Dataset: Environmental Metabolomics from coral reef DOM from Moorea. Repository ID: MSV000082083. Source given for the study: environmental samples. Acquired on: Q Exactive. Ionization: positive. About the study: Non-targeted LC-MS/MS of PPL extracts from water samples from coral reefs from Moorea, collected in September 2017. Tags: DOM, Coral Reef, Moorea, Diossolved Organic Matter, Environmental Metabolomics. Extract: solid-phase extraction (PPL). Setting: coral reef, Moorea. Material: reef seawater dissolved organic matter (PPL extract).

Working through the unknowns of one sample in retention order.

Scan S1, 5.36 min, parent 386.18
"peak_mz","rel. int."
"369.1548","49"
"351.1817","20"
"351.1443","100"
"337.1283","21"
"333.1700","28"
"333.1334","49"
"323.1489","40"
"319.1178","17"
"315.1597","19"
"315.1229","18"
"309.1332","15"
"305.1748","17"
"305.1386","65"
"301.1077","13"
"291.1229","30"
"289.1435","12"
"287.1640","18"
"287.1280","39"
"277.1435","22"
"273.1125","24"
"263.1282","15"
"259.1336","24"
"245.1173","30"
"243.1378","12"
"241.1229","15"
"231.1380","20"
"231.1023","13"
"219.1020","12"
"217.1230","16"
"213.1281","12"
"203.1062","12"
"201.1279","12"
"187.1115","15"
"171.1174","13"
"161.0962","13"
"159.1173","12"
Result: Small ions: 171.1174 C13H15+, 159.1173 C12H15+. No formula scored well. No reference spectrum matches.

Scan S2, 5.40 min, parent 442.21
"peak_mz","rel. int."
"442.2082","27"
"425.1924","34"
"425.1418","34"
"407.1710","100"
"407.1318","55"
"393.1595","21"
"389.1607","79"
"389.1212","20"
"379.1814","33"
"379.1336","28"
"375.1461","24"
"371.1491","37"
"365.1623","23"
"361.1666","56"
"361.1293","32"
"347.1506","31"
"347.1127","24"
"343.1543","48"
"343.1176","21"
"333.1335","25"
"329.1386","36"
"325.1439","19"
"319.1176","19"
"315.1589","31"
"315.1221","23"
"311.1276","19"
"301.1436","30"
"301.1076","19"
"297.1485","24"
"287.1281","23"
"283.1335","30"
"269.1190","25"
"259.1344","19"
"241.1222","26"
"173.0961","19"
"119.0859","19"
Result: Small ions: 119.0859 C9H11+. No formula scored well. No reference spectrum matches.

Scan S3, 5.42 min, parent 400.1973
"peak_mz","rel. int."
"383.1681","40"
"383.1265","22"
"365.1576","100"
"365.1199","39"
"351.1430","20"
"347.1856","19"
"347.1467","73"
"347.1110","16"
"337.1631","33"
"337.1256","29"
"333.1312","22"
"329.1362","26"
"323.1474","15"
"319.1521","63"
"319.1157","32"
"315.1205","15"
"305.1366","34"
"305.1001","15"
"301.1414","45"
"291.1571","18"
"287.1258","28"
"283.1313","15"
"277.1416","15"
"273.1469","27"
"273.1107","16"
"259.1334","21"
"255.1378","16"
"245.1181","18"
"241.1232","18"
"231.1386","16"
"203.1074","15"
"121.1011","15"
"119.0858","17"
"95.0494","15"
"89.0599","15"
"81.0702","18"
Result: Small ions: 121.1011 C9H13+, 119.0858 C9H11+, 95.0494 C6H7O+, 89.0599 C4H9O2+, 81.0702 C6H9+. Commonly read as 89.0599 (polyethylene glycol unit), though other structures fit. No formula scored well. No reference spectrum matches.

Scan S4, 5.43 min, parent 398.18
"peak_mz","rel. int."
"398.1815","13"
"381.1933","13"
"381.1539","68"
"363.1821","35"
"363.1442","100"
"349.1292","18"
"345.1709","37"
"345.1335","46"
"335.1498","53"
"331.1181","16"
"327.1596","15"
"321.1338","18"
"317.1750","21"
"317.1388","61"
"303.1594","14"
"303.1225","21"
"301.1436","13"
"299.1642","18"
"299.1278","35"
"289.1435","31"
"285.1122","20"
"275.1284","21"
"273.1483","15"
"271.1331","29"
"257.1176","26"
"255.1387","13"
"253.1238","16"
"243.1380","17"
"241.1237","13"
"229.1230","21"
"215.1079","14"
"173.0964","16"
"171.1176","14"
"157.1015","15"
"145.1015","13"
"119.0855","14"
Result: Small ions: 171.1176 C13H15+, 157.1015 C12H13+, 145.1015 C11H13+, 119.0855 C9H11+. No formula scored well. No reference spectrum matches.

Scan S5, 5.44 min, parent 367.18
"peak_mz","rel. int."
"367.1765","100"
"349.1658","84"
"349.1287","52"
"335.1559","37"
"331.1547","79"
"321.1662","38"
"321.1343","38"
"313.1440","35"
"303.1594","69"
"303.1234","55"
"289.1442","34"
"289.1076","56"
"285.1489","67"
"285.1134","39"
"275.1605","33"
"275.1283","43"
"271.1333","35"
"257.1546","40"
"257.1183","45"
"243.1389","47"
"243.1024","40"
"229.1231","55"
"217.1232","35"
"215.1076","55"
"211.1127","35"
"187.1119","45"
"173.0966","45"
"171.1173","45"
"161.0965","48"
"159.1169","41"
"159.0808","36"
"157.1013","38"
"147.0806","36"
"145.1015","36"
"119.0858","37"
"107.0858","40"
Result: Probably not a sample metabolite as such: calcium adduct ion, CaC18H31O5+.

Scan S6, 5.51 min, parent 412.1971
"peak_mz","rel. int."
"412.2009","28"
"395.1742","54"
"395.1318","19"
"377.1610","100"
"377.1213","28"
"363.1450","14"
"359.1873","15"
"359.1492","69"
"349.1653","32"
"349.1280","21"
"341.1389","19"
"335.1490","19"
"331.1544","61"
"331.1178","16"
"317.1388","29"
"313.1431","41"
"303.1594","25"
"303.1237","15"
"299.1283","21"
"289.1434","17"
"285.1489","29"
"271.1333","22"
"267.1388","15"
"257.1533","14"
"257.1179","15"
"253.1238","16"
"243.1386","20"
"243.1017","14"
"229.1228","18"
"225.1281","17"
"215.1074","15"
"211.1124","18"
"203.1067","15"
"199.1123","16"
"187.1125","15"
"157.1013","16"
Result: Small ions: 157.1013 C12H13+. No formula scored well. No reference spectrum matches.

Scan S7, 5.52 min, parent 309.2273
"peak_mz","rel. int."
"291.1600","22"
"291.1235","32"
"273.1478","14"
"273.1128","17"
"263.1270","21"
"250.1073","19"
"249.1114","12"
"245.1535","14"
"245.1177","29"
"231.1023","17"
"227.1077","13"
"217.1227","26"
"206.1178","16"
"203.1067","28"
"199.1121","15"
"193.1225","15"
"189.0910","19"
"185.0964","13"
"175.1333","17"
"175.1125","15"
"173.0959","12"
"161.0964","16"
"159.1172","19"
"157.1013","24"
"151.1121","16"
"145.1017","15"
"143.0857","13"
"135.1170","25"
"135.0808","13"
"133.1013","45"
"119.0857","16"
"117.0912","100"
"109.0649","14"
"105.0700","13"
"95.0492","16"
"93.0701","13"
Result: Small ions: 117.0912 C6H13O2+, 109.0649 C7H9O+, 105.0700 C8H9+, 95.0492 C6H7O+, 93.0701 C7H9+. No formula scored well. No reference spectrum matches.

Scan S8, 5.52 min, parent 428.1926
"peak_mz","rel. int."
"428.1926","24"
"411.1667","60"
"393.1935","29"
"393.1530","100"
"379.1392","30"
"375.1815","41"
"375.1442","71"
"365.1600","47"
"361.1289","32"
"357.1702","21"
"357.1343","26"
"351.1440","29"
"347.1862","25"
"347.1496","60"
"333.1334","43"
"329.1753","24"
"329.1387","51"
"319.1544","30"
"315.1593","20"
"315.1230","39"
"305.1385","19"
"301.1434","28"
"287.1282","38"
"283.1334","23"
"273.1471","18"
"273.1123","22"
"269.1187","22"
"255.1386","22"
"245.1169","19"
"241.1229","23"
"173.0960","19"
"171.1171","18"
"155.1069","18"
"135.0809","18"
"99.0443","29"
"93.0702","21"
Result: Small ions: 171.1171 C13H15+, 155.1069 C9H15O2+, 135.0809 C9H11O+, 99.0443 C5H7O2+, 93.0702 C7H9+. No formula scored well. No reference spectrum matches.

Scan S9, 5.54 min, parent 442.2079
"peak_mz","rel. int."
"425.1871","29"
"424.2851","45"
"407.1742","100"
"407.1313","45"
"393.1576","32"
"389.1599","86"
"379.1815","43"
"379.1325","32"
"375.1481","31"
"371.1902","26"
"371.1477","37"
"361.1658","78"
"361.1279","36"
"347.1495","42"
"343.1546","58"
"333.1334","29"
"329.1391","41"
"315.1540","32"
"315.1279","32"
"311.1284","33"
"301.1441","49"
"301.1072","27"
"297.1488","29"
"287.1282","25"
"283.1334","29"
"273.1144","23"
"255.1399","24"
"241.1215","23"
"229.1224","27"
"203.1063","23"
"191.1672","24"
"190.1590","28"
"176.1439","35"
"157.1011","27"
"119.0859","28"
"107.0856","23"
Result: Small ions: 157.1011 C12H13+, 119.0859 C9H11+, 107.0856 C8H11+. No formula scored well. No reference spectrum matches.

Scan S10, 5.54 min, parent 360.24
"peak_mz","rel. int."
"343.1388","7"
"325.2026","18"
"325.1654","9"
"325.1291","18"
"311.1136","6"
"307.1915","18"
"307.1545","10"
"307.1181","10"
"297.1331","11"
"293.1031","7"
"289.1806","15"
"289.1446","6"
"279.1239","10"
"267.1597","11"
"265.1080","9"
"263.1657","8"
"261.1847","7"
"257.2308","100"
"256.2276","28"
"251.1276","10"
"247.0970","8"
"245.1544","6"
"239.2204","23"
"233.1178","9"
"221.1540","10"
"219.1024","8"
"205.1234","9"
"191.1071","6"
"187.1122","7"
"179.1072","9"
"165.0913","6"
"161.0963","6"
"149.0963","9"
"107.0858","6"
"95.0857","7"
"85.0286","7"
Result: Small ions: 149.0963 C10H13O+, 107.0858 C8H11+, 95.0857 C7H11+, 85.0286 C4H5O2+. No formula scored well. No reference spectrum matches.

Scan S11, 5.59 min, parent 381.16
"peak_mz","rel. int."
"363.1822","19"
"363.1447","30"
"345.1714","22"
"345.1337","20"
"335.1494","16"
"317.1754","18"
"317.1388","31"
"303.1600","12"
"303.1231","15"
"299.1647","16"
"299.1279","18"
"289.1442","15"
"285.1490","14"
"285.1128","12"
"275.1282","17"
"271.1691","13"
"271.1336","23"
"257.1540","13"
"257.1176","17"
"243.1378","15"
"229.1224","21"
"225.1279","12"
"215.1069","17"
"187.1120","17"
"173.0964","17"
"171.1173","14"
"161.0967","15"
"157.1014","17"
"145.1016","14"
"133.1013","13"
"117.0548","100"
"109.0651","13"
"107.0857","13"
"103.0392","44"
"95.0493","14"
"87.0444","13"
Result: Probably not a sample metabolite as such: calcium adduct ion, CaC18H29O6+.

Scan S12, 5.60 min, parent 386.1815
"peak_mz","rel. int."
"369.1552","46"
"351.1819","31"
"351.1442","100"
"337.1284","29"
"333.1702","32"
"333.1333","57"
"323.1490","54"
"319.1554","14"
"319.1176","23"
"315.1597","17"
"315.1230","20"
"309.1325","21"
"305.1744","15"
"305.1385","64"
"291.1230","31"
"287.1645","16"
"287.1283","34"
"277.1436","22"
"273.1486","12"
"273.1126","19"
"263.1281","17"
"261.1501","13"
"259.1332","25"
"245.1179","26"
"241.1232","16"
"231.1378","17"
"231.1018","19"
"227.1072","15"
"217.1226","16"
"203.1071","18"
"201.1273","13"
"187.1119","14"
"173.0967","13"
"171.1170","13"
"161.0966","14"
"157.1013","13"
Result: Small ions: 171.1170 C13H15+, 157.1013 C12H13+. No formula scored well. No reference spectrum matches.

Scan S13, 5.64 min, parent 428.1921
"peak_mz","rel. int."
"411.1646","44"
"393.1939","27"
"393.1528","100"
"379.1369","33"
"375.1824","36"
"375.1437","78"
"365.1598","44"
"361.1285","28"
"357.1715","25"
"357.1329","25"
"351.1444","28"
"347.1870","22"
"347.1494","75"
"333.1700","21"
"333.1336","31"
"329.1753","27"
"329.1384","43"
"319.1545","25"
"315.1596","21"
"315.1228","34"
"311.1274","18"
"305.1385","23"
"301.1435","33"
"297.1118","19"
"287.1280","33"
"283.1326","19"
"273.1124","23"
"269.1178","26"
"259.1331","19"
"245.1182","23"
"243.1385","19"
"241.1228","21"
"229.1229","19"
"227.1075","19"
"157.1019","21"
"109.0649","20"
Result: Small ions: 157.1019 C12H13+, 109.0649 C7H9O+. No formula scored well. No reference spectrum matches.

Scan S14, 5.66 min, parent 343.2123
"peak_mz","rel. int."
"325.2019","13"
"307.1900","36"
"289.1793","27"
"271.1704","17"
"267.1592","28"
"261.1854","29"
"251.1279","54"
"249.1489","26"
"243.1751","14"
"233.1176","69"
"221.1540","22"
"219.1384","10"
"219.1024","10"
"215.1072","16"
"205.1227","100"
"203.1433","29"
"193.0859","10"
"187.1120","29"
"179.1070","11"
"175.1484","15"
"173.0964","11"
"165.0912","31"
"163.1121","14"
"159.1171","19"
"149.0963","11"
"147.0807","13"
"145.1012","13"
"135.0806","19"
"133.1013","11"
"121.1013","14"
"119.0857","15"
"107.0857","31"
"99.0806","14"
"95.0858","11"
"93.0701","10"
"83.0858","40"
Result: Small ions: 163.1121 C11H15O+, 149.0963 C10H13O+, 135.0806 C9H11O+, 133.1013 C10H13+, 121.1013 C9H13+, 119.0857 C9H11+, 107.0857 C8H11+, 99.0806 C6H11O+, 95.0858 C7H11+, 93.0701 C7H9+, 83.0858 C6H11+. No formula scored well. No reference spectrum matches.

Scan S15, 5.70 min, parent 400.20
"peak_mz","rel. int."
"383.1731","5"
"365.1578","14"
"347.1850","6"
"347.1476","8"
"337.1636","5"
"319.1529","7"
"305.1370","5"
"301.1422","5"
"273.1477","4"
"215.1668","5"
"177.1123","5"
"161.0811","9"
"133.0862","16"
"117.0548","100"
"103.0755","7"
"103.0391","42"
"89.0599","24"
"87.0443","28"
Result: Small ions: 161.0811 C7H13O4+, 133.0862 C6H13O3+, 117.0548 C5H9O3+, 103.0755 C5H11O2+, 103.0391 C4H7O3+, 89.0599 C4H9O2+, 87.0443 C4H7O2+. Commonly read as 133.0862 (polyethylene glycol unit), 89.0599 (polyethylene glycol unit), though other structures fit. No formula scored well. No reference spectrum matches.
